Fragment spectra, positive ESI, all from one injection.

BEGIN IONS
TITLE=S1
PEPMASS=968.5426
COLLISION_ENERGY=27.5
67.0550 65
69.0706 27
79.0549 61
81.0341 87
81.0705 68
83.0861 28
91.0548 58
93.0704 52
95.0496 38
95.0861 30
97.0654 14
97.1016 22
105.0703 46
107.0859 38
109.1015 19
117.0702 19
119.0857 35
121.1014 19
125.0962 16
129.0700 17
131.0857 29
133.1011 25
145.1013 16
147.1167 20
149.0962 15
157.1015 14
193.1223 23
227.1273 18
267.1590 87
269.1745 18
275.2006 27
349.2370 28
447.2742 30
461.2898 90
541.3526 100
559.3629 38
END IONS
Low-mass fragments fit 157.1015 C12H13+, 149.0962 C10H13O+, 147.1167 C11H15+, 145.1013 C11H13+, 133.1011 C10H13+, 131.0857 C10H11+, 129.0700 C10H9+, 125.0962 C8H13O+, 121.1014 C9H13+, 119.0857 C9H11+, 117.0702 C9H9+, 109.1015 C8H13+, 107.0859 C8H11+, 105.0703 C8H9+, 97.1016 C7H13+, 95.0861 C7H11+, 95.0496 C6H7O+, 93.0704 C7H9+, 91.0548 C7H7+. No confident formula. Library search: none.

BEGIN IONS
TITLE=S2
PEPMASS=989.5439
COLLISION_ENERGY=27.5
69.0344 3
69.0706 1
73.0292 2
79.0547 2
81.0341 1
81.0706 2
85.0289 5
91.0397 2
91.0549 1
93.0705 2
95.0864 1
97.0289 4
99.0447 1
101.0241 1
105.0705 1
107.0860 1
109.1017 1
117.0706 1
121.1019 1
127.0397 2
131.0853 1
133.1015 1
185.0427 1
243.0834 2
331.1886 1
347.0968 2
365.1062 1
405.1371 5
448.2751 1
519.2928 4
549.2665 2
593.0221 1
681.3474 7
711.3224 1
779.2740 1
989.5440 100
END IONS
Ion formula probably C51H82NaO17+.
Peak assignments: 69.0344: C4H5O+; 69.0706: C5H9+; 73.0292: C3H5O2+; 79.0547: C6H7+; 81.0341: C5H5O+; 81.0706: C6H9+; 85.0289: C4H5O2+; 91.0397: C3H7O3+; 91.0549: C7H7+; 93.0705: C7H9+; 95.0864: C7H11+; 97.0289: C5H5O2+; 99.0447: C5H7O2+; 101.0241: C4H5O3+; 105.0705: C8H9+; 107.0860: C8H11+; 109.1017: C8H13+; 117.0706: C9H9+; 121.1019: C9H13+; 127.0397: C6H7O3+; 131.0853: C10H11+; 133.1015: C10H13+; 185.0427: C6H10NaO5+; 243.0834: C9H16NaO6+; 331.1886: C18H28NaO4+; 347.0968: C14H19O10+; 365.1062: C12H22NaO11+; 405.1371: C15H26NaO11+; 519.2928: C27H44NaO8+; 549.2665: C27H42NaO10+; 989.5440: C51H82NaO17+ (precursor)

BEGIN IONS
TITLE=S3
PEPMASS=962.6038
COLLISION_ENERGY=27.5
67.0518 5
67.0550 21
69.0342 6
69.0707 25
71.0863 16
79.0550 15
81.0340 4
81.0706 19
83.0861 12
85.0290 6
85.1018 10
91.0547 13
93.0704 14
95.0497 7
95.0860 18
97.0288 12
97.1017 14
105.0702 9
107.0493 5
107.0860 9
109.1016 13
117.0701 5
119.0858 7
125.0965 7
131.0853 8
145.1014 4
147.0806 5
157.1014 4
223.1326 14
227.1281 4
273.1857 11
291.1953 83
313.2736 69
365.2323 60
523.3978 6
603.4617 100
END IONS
Ion formula probably C49H88NO17+.
Peak assignments: 67.0550: C5H7+; 69.0342: C4H5O+; 69.0707: C5H9+; 71.0863: C5H11+; 79.0550: C6H7+; 81.0706: C6H9+; 83.0861: C6H11+; 85.0290: C4H5O2+; 85.1018: C6H13+; 91.0547: C7H7+; 93.0704: C7H9+; 95.0497: C6H7O+; 95.0860: C7H11+; 97.0288: C5H5O2+; 97.1017: C7H13+; 105.0702: C8H9+; 107.0493: C7H7O+; 107.0860: C8H11+; 109.1016: C8H13+; 117.0701: C9H9+; 119.0858: C9H11+; 125.0965: C8H13O+; 131.0853: C10H11+; 145.1014: C11H13+; 147.0806: C10H11O+; 223.1326: C13H19O3+; 227.1281: C12H19O4+; 273.1857: C18H25O2+; 291.1953: C18H27O3+; 313.2736: C19H37O3+; 365.2323: C21H33O5+; 603.4617: C37H63O6+

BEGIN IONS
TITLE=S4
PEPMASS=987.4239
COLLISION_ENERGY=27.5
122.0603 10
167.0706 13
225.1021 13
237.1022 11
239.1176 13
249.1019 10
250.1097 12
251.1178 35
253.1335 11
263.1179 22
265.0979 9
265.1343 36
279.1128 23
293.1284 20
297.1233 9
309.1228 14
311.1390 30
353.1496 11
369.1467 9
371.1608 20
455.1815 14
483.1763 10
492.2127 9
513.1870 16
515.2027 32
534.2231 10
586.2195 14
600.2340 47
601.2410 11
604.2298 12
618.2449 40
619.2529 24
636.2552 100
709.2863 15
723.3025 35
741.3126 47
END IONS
Low-mass fragments fit 167.0706 C9H11O3+, 122.0603 C7H8NO+. No confident formula. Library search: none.

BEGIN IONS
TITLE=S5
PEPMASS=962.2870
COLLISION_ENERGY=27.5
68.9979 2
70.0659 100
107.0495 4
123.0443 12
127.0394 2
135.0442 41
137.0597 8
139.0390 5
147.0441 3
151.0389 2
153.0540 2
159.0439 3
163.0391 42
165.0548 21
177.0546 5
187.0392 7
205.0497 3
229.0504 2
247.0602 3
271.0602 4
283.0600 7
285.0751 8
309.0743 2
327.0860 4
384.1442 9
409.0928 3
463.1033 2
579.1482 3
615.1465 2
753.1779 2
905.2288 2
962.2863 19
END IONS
Low-mass fragments fit 139.0390 C7H7O3+, 123.0443 C7H7O2+. No confident formula. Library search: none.

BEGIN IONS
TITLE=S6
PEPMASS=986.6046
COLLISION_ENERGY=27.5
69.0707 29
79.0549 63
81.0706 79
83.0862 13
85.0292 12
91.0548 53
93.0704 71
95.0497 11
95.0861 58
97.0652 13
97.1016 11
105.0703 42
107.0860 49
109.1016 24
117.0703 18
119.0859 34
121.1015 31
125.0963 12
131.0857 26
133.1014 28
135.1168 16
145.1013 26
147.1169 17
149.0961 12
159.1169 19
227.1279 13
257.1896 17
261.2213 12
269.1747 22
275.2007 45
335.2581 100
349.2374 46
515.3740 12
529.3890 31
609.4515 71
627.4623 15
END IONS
Low-mass fragments fit 159.1169 C12H15+, 149.0961 C10H13O+, 147.1169 C11H15+, 145.1013 C11H13+, 135.1168 C10H15+, 133.1014 C10H13+, 131.0857 C10H11+, 125.0963 C8H13O+, 121.1015 C9H13+, 119.0859 C9H11+, 117.0703 C9H9+, 109.1016 C8H13+, 107.0860 C8H11+, 105.0703 C8H9+, 97.1016 C7H13+, 97.0652 C6H9O+, 95.0861 C7H11+, 95.0497 C6H7O+, 93.0704 C7H9+, 91.0548 C7H7+. No confident formula. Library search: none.

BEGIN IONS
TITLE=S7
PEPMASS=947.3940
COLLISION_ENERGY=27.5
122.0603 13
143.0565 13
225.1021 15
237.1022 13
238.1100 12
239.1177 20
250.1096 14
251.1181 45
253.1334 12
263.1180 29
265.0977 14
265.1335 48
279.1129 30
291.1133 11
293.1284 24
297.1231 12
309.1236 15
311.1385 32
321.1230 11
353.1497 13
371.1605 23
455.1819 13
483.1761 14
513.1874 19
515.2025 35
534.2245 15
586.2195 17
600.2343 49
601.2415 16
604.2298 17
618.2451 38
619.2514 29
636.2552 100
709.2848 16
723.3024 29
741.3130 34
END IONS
Low-mass fragments fit 122.0603 C7H8NO+. No confident formula. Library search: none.

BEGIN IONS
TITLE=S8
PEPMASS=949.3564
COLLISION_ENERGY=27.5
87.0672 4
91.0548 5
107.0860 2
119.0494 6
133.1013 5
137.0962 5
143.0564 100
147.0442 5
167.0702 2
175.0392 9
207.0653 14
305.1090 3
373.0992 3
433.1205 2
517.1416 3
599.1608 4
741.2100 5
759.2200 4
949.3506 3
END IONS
Low-mass fragments fit 137.0962 C9H13O+, 91.0548 C7H7+. No confident formula. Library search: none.

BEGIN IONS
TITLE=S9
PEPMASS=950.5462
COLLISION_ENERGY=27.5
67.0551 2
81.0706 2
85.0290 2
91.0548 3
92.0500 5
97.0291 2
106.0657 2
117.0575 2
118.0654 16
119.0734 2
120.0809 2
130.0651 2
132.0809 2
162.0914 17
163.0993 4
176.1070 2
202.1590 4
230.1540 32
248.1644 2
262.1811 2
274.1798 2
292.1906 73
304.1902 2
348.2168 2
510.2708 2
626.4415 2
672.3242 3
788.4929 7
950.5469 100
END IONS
Low-mass fragments fit 118.0654 C8H8N+, 92.0500 C6H6N+. No confident formula. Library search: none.

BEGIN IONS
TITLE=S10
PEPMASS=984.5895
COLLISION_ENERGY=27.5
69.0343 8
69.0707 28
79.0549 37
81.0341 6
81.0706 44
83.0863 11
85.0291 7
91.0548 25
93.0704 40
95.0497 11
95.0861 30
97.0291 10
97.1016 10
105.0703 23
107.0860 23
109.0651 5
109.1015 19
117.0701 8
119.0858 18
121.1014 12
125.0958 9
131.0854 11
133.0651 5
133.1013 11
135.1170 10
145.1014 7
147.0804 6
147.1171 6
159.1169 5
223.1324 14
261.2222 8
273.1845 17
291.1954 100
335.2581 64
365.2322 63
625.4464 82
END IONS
Low-mass fragments fit 159.1169 C12H15+, 147.1171 C11H15+, 145.1014 C11H13+, 135.1170 C10H15+, 133.1013 C10H13+, 131.0854 C10H11+, 125.0958 C8H13O+, 121.1014 C9H13+, 119.0858 C9H11+, 117.0701 C9H9+, 109.1015 C8H13+, 109.0651 C7H9O+, 107.0860 C8H11+, 105.0703 C8H9+, 97.1016 C7H13+, 95.0861 C7H11+, 95.0497 C6H7O+, 93.0704 C7H9+, 91.0548 C7H7+, 81.0341 C5H5O+. No confident formula. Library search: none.

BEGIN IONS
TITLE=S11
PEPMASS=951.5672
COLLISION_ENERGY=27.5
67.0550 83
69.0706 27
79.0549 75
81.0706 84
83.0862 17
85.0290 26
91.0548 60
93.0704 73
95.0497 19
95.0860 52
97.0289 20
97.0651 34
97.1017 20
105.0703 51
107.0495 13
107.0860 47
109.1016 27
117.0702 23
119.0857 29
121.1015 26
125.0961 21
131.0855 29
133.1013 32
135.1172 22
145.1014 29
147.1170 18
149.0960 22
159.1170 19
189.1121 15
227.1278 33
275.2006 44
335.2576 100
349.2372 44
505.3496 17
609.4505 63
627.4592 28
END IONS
Low-mass fragments fit 159.1170 C12H15+, 149.0960 C10H13O+, 147.1170 C11H15+, 145.1014 C11H13+, 135.1172 C10H15+, 133.1013 C10H13+, 131.0855 C10H11+, 125.0961 C8H13O+, 121.1015 C9H13+, 119.0857 C9H11+, 117.0702 C9H9+, 109.1016 C8H13+, 107.0860 C8H11+, 107.0495 C7H7O+, 105.0703 C8H9+, 97.1017 C7H13+, 97.0651 C6H9O+, 97.0289 C5H5O2+, 95.0860 C7H11+, 95.0497 C6H7O+, 93.0704 C7H9+, 91.0548 C7H7+. No confident formula. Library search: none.

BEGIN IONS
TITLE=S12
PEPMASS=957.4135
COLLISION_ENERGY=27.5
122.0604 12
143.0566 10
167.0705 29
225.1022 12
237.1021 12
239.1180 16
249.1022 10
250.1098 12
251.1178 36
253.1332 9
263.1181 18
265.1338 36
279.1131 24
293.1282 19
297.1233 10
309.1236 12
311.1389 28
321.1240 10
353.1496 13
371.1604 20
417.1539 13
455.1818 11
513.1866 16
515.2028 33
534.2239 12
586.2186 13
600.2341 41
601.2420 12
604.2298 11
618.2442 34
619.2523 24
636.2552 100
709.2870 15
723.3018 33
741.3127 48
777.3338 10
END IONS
Low-mass fragments fit 167.0705 C9H11O3+, 122.0604 C7H8NO+. No confident formula. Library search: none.

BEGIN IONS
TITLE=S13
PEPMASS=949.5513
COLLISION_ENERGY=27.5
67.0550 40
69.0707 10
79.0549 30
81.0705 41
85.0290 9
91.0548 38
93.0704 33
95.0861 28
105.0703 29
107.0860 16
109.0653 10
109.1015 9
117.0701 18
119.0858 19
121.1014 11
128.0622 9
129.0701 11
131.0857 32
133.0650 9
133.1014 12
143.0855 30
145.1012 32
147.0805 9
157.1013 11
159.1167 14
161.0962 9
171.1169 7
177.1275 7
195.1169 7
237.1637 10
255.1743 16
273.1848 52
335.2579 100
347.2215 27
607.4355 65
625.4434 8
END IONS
Low-mass fragments fit 171.1169 C13H15+, 159.1167 C12H15+, 157.1013 C12H13+, 145.1012 C11H13+, 143.0855 C11H11+, 133.1014 C10H13+, 131.0857 C10H11+, 129.0701 C10H9+, 121.1014 C9H13+, 119.0858 C9H11+, 117.0701 C9H9+, 109.1015 C8H13+, 109.0653 C7H9O+, 107.0860 C8H11+, 105.0703 C8H9+, 95.0861 C7H11+, 93.0704 C7H9+, 91.0548 C7H7+, 85.0290 C4H5O2+. No confident formula. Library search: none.

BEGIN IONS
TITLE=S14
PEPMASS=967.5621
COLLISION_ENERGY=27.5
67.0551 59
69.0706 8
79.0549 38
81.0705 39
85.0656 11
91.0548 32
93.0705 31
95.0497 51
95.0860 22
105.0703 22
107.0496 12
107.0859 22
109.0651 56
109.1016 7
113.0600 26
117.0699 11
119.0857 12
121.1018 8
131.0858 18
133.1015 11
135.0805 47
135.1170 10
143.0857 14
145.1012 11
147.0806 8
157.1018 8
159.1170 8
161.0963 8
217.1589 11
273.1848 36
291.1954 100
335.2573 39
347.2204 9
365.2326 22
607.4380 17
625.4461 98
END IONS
Ion formula probably C51H83O17+.
Peak assignments: 67.0551: C5H7+; 69.0706: C5H9+; 79.0549: C6H7+; 81.0705: C6H9+; 85.0656: C5H9O+; 91.0548: C7H7+; 93.0705: C7H9+; 95.0497: C6H7O+; 95.0860: C7H11+; 105.0703: C8H9+; 107.0496: C7H7O+; 107.0859: C8H11+; 109.0651: C7H9O+; 109.1016: C8H13+; 113.0600: C6H9O2+; 117.0699: C9H9+; 119.0857: C9H11+; 121.1018: C9H13+; 131.0858: C10H11+; 133.1015: C10H13+; 135.0805: C9H11O+; 135.1170: C10H15+; 143.0857: C11H11+; 145.1012: C11H13+; 147.0806: C10H11O+; 157.1018: C12H13+; 159.1170: C12H15+; 161.0963: C11H13O+; 217.1589: C15H21O+; 273.1848: C18H25O2+; 291.1954: C18H27O3+; 335.2573: C21H35O3+; 365.2326: C21H33O5+; 607.4380: C39H59O5+; 625.4461: C39H61O6+

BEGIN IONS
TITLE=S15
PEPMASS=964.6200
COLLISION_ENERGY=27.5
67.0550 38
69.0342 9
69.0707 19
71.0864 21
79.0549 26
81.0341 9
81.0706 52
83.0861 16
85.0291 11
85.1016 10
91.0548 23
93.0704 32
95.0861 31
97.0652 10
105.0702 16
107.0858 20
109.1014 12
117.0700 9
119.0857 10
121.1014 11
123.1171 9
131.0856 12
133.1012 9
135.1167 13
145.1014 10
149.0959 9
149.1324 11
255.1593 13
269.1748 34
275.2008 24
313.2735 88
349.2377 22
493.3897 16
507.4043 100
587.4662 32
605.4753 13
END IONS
Low-mass fragments fit 149.1324 C11H17+, 149.0959 C10H13O+, 145.1014 C11H13+, 135.1167 C10H15+, 133.1012 C10H13+, 131.0856 C10H11+, 123.1171 C9H15+, 121.1014 C9H13+, 119.0857 C9H11+, 117.0700 C9H9+, 109.1014 C8H13+, 107.0858 C8H11+, 105.0702 C8H9+, 97.0652 C6H9O+, 95.0861 C7H11+, 93.0704 C7H9+, 91.0548 C7H7+, 85.1016 C6H13+, 83.0861 C6H11+. No confident formula. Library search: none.

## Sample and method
Species named by the depositors: Wisteria sinensis
Instrument: Q Exactive
Title: Reference metabolome of Wisteria sinensis, several tissues, redundant spectra removed
